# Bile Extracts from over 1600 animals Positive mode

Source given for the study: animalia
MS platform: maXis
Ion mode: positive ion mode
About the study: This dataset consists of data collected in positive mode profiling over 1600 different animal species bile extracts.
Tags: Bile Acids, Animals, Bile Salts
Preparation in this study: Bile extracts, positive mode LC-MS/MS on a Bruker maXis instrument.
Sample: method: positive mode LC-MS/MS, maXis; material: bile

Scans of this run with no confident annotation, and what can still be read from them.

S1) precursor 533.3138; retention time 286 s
145.1000:60 [C11H13+]; 147.1183:48 [C8H19S+]; 159.1158:51 [C12H15+]; 213.1635:86 [C16H21+];
227.1773:59 [C17H23+]; 241.1901:54; 253.1933:117 [C19H25+]; 255.2067:94;
381.3142:76 [C24H45OS+]; 399.3239:999 [C24H47O2S+]; 400.3287:312; 401.3225:48 [C23H45O5+];
417.3364:177 [C24H49O3S+]; 418.3345:50
Assignment: [M+H]+ of C27H48O8S; a weak lead is CC(CCCC(CO)CO)C1CCC2C3C(O)CC4CC(OS(=O)(=O)O)CCC4(C)C3CC(O)C12C or something close to it. Class: Steroids and steroid derivatives.
Chance of each structure for C27H48O8S [M+H]+: 5b-Cyprinol sulfate, CC(CCCC(CO)COS(=O)(=O)O)C1CCC2C3C(O)CC4CC(O)CCC4(C)C3CC(O)C12C (0.25); CC(CCCC(CO)CO)C1CCC2C3C(O)CC4CC(OS(=O)(=O)O)CCC4(C)C3CC(O)C12C (0.09); CC(CO)C(CCC(C)C1CCC2C3C(O)CC4CC(O)CCC4(C)C3CC(O)C12C)OS(=O)(=O)O (in silico) (0.03); not listed (0.63)

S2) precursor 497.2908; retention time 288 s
126.0220:516; 147.1156:251 [C11H15+]; 159.1163:237 [C12H15+]; 161.1319:223 [C12H17+];
175.1479:227 [C13H19+]; 201.1630:572 [C15H21+]; 208.0638:383; 215.1794:449 [C16H23+];
321.2575:236; 339.2668:603; 399.3229:888 [C27H43O2+ (H2O4S lost)]; 400.3292:272;
417.3320:221 [C27H45O3+ (SO3 lost)]; 464.2800:999
Assignment: Composition C27H45O6S+; not identified further. Class: Steroids and steroid derivatives.

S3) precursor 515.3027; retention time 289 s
126.0218:213; 145.1018:227 [C11H13+]; 159.1149:140 [C12H15+]; 201.1612:253 [C15H21+];
208.0632:131; 213.1630:174 [C16H21+]; 215.1738:152; 227.1797:136;
339.2680:157; 399.3239:999 [C24H47O2S+]; 400.3279:338; 417.3352:183 [C27H45O3+ (H2O4S lost)];
464.2805:296; 480.2709:159
Assignment: Likely 5b-Cyprinol sulfate, CC(CCCC(CO)COS(=O)(=O)O)C1CCC2C3C(O)CC4CC(O)CCC4(C)C3CC(O)C12C or a close isomer (C27H48O8S, [M+H-H2O]+). Class: Steroids and steroid derivatives.
Chance of each structure for C27H48O8S [M+H-H2O]+: 5b-Cyprinol sulfate, CC(CCCC(CO)COS(=O)(=O)O)C1CCC2C3C(O)CC4CC(O)CCC4(C)C3CC(O)C12C (0.15); CC(CCCC(CO)CO)C1CCC2C3C(O)CC4CC(OS(=O)(=O)O)CCC4(C)C3CC(O)C12C (0.04); not listed (0.81)

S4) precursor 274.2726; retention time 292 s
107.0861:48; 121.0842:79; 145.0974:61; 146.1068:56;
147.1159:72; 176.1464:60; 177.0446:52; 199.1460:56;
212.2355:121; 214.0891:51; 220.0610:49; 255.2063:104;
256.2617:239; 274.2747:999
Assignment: Ion formula probably C16H36NO2+.

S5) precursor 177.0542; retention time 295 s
111.0431:22; 121.0287:552 [C7H5O2+ (C3H4O lost)]; 122.0336:33; 149.0232:999 [C8H5O3+ (C2H4 lost)];
150.0272:106; 167.0332:30
Assignment: [M+H-H2O]+ of C10H10O4; best candidate, uncertain: Monoethyl phthalate, CCOC(=O)c1ccccc1C(=O)O.
Chance of each structure for C10H10O4 [M+H-H2O]+: Monoethyl phthalate, CCOC(=O)c1ccccc1C(=O)O (0.60); not listed (0.40)

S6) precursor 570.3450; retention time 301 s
126.0201:309; 159.1169:280 [C12H15+]; 201.1632:459 [C15H21+]; 215.1809:348;
227.1754:342; 253.1940:999 [C19H25+]; 255.2084:530 [C19H27+]; 262.1116:434 [C11H20NO4S+];
281.2232:330 [C21H29+]; 295.2348:402; 335.2675:507; 363.3045:367;
391.2946:365 [C28H39O+]; 516.3113:919 [C30H46NO4S+ (3 H2O lost)]
Assignment: Likely formula C30H51NO7S ([M+H]+, ion C30H52NO7S+).
Chance of each structure: CC(C=CC(C)C1CCC2C3C(O)CC4CC(O)CCC4(C)C3CC(O)C12C)C(C)C(=O)NCCS(=O)(=O)O as [M+H]+ (in silico) (0.10); CC(CCC(C)(O)C(C)C(=O)NCCS(=O)(=O)O)C1CCC2C3C(O)CC4CC(O)CCC4(C)C3CC(O)C12C as [M+H-H2O]+ (in silico) (0.04); not listed (0.86)

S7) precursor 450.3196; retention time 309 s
147.1145:448 [C11H15+]; 158.0810:414 [C7H12NO3+ (piece *C(C)CCC(=O)NCC(=O)O)]; 159.1169:383 [C12H15+]; 161.1322:424 [C12H17+];
189.1605:352; 201.1640:626 [C15H21+]; 211.1460:373 [C16H19+]; 213.1651:361 [C16H21+];
215.1807:792 [C16H23+]; 227.1770:383 [C17H23+]; 229.1560:400 [C16H21O+]; 321.2556:890 [C24H33+];
339.2679:999 [C24H35O+]; 414.2975:876 [C26H40NO3+ (2 H2O lost)]
Assignment: Likely Glycoursodeoxycholic acid, CC(CCC(=O)NCC(=O)O)C1CCC2C3C(O)CC4CC(O)CCC4(C)C3CCC12C (C26H43NO5, [M+H]+). Class: Steroids and steroid derivatives. A better scan would help confirm this.
Chance of each structure for C26H43NO5 [M+H]+: Glycoursodeoxycholic acid, CC(CCC(=O)NCC(=O)O)C1CCC2C3C(O)CC4CC(O)CCC4(C)C3CCC12C (0.77); glycodeoxycholic acid, CC(CCC(=O)NCC(=O)O)C1CCC2C3CCC4CC(O)CCC4(C)C3CC(O)C12C (0.03); not listed (0.20)

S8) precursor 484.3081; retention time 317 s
126.0225:999 [C2H8NO3S+]; 135.1168:335 [C10H15+]; 145.1004:288 [C11H13+]; 147.1160:320 [C11H15+];
149.1320:298 [C11H17+]; 159.1167:339 [C12H15+]; 161.1332:292 [C12H17+]; 201.1641:354 [C15H21+];
215.1790:351 [C16H23+]; 323.2715:375 [C24H35+]; 341.2814:433 [C24H37O+]; 365.3175:302;
383.3292:383; 466.2959:424 [C26H44NO4S+ (H2O lost)]
Assignment: [M+H]+ of C26H45NO5S; best candidate, uncertain: Taurolithocholic acid, CC(CCC(=O)NCCS(=O)(=O)O)C1CCC2C3CCC4CC(O)CCC4(C)C3CCC12C. Class: Steroids and steroid derivatives.
Chance of each structure for C26H45NO5S [M+H]+: Taurolithocholic acid, CC(CCC(=O)NCCS(=O)(=O)O)C1CCC2C3CCC4CC(O)CCC4(C)C3CCC12C (0.56); CC(CCC(=O)NCCS(=O)(=O)O)C1CCC2C3CCC4CC(O)CCC4(C)C3CC(C)C12 (0.04); not listed (0.40)

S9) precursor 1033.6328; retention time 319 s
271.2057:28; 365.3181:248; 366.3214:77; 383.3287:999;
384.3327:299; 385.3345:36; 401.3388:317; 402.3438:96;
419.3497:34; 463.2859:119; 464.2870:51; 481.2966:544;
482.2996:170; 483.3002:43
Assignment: Ion formula probably C54H97O14S2+.

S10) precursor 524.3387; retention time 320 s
126.0219:599 [C2H8NO3S+]; 135.1160:276 [C10H15+]; 148.0056:298 [C4H6NO3S+]; 159.1179:320;
161.1347:515 [C9H21S+]; 175.1472:401 [C13H19+]; 187.1481:296 [C14H19+]; 201.1630:999 [C15H21+];
215.1799:755; 250.1129:349 [C10H20NO4S+]; 255.2084:298 [C19H27+]; 381.3135:520;
506.3264:772 [C29H48NO4S+ (H2O lost)]; 507.3358:296
Assignment: [M+H-H2O]+ of C29H51NO6S; a weak lead is 3alpha,7alpha-dihydroxy-5beta-cholestan-26-oyl taurine, CC(CCCC(C)C1CCC2C3C(O)CC4CC(O)CCC4(C)C3CCC12C)C(=O)NCCS(=O)(=O)O or something close to it. Class: Steroids and steroid derivatives.
Chance of each structure for C29H51NO6S [M+H-H2O]+: 3alpha,7alpha-dihydroxy-5beta-cholestan-26-oyl taurine, CC(CCCC(C)C1CCC2C3C(O)CC4CC(O)CCC4(C)C3CCC12C)C(=O)NCCS(=O)(=O)O (0.41); not listed (0.59)

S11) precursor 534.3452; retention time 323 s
145.1001:83 [C11H13+]; 147.1168:92 [C11H15+]; 163.1485:70 [C12H19+]; 201.1637:83 [C15H21+];
215.1798:98; 255.2111:110; 257.2257:179 [C19H29+]; 271.1968:67;
271.2402:110 [C20H31+]; 299.2368:102 [C18H35OS+]; 365.3158:400; 366.3242:121;
383.3286:999 [C24H47OS+]; 384.3298:258
Assignment: Likely formula C27H48O7S ([M+NH4]+, ion C27H52NO7S+). Class: Steroids and steroid derivatives. A better scan would help confirm this.

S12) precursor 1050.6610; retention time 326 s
365.3182:124; 383.3294:999; 384.3348:282; 401.3388:402;
402.3411:116; 436.3760:914 [C27H50NO3+]; 437.3765:280; 441.3337:592;
454.3891:103 [C27H52NO4+]; 459.3444:162; 481.2939:349; 482.2932:124;
506.3288:393; 507.3300:176
Assignment: Likely formula C27H48O7S ([2M+NH4]+, ion C54H100NO14S2+). This ion alone may not settle the call.

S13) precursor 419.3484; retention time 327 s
145.1003:539 [C11H13+]; 147.1149:479 [C11H15+]; 159.1175:318 [C12H15+]; 173.1297:240;
201.1624:227 [C15H21+]; 211.1450:294 [C16H19+]; 215.1780:207 [C16H23+]; 253.1937:346;
255.2133:220; 257.2266:575 [C19H29+]; 271.2013:236; 365.3175:435 [C27H41+ (3 H2O lost)];
383.3275:999 [C27H43O+ (2 H2O lost)]; 384.3283:426
Assignment: Composition C27H47O3+; not identified further. Class: Steroids and steroid derivatives. A better scan would help confirm this.
Chance of each structure for C27H46O3 [M+H]+: CC(C)=CCCC(C)C1CCC2C3C(O)CC4CC(O)CCC4(C)C3CC(O)C12C (0.19); 7alpha,12alpha-dihydroxy-5beta-cholestan-3-one, CC(C)CCCC(C)C1CCC2C3C(O)CC4CC(=O)CCC4(C)C3CC(O)C12C (0.05); not listed (0.76)

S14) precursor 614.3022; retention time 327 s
365.3178:252; 383.3279:617; 384.3325:236; 455.2607:234;
473.2697:606; 491.2784:253; 553.2176:266; 554.2301:161 [C32H32N3O6+ (C2H8N2 lost)];
571.2410:624; 572.2367:207; 573.2712:999 [C32H37N4O6+ (C2H3N lost)]; 574.2921:302 [C33H40N3O6+ (CN2 lost)];
589.2463:293; 591.2762:156
Assignment: Ion formula probably C34H40N5O6+. This ion alone may not settle the call.

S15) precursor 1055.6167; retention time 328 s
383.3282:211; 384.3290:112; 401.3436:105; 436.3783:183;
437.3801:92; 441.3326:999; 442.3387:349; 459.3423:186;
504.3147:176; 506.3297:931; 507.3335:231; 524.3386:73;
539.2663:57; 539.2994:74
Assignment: Likely formula C27H48O7S ([2M+Na]+, ion C54H96NaO14S2+). Class: Steroids and steroid derivatives. This ion alone may not settle the call.
